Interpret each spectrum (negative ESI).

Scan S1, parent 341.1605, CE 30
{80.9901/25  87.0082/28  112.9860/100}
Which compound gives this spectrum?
Ion formula probably C17H25O7-. Another ion of the same compound would help confirm this. Some main peaks are unassigned, so the spectrum may be mixed. The spectrum may be mixed. RT = 1167 s

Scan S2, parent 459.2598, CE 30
{59.0139/100 [C2H3O2-]  112.9857/30  222.1182/33}
Identity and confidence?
Ion formula probably C23H39O9-. A better scan would help confirm this. (p = 0.88) The spectrum may be mixed. RT = 1167 s

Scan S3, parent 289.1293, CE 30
{57.0347/5 [C3H5O-]  59.0138/100 [C2H3O2-]  60.0174/10  192.0132/4  204.9754/6  228.9763/13  229.9827/5  269.9829/4  289.1294/8 [precursor]}
Which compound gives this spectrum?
Ion formula probably C13H21O7-. Another ion of the same compound would help confirm this. (p = 0.83) The spectrum may be mixed. RT = 1167 s

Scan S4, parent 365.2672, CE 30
{58.0531/10  59.0141/12 [C2H3O2-]  201.0258/9  272.8305/9  283.2650/100 [C18H35O2- (loss of C2H3NaO2)]  312.0317/9  365.2686/18 [precursor]}
What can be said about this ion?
Ion formula probably C20H38NaO4-. Another ion of the same compound would help confirm this. (p = 0.73). RT = 1167 s

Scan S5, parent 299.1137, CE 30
{59.0140/77 [C2H3O2-]  62.0518/19  87.0088/33 [C3H3O3-]  159.0813/18 [C11H11O-]  217.0033/100}
Annotation?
Ion formula probably C14H19O7-. A better scan would help confirm this. (p = 0.86) The spectrum may be mixed. RT = 1167 s

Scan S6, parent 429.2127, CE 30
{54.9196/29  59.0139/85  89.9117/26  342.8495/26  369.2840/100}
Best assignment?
Ion formula probably C21H33O9-. Another ion of the same compound would help confirm this. Some main peaks are unassigned, so the spectrum may be mixed. The spectrum may be mixed. RT = 1167 s

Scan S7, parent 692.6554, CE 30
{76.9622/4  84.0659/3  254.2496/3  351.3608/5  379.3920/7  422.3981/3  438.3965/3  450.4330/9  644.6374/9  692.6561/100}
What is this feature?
Tentatively the lipid Cer 44:1;O3 (C44H87NO4, [M-H]-). RT = 1168 s

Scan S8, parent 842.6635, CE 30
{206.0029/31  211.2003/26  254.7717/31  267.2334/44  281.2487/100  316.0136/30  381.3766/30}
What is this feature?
Likely formula C48H94NO8P ([M-H]-, ion C48H93NO8P-). RT = 1167 s

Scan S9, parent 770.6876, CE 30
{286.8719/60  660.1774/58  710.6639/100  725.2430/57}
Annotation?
Ion formula probably C46H92NO7-. Some main peaks are unassigned, so the spectrum may be mixed. RT = 1167 s

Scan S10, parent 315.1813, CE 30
{59.0139/100 [C2H3O2-]  65.0478/20  85.8845/25  87.0091/27 [C3H3O3-]  93.0604/23  118.0879/23  315.1848/41 [precursor]}
Identity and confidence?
Ion formula C16H27O6-; adduct and structure open. A better scan would help confirm this. (p = 0.97) The spectrum may be mixed. RT = 1167 s

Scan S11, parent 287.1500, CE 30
{59.0138/100 [C2H3O2-]  87.0091/2  185.9632/4  203.9732/9  227.9734/16  228.0013/2  228.9815/3}
Which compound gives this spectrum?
Ion formula probably C14H23O6-. (p = 0.57) The spectrum may be mixed. RT = 1167 s

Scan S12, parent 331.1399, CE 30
{59.0138/100 [C2H3O2-]  199.1993/9  271.1205/22}
What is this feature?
Ion formula probably C15H23O8-. (p = 0.64). RT = 1167 s

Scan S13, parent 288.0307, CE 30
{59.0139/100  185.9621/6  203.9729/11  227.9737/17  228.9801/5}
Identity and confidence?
Formula candidates: C7H15NO7PS- (score 0.11, explains 73%). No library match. The spectrum may be mixed. RT = 1167 s

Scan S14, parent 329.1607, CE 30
{59.0139/100 [C2H3O2-]  87.0084/30 [C3H3O3-]  143.0703/36  269.1775/33  329.1623/85 [precursor]}
What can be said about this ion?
Ion formula probably C16H25O7-. A better scan would help confirm this. (p = 0.89) The spectrum may be mixed. RT = 1167 s

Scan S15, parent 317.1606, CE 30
{57.0345/22 [C3H5O-]  59.0137/100 [C2H3O2-]  87.0088/27 [C3H3O3-]  90.0468/18 [C7H6-•]  99.0453/51 [C5H7O2-]  123.0708/17  143.0712/17 [C7H11O3-]  235.9756/21  242.2747/18  317.1591/20 [precursor]}
What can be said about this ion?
Ion formula probably C15H25O7-. (p = 0.84). RT = 1168 s

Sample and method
Mass spectrometer: Thermo Orbitrap ID-X Tribrid
Run type: pooled QC
Method: negative mode lipidomics, C18
Run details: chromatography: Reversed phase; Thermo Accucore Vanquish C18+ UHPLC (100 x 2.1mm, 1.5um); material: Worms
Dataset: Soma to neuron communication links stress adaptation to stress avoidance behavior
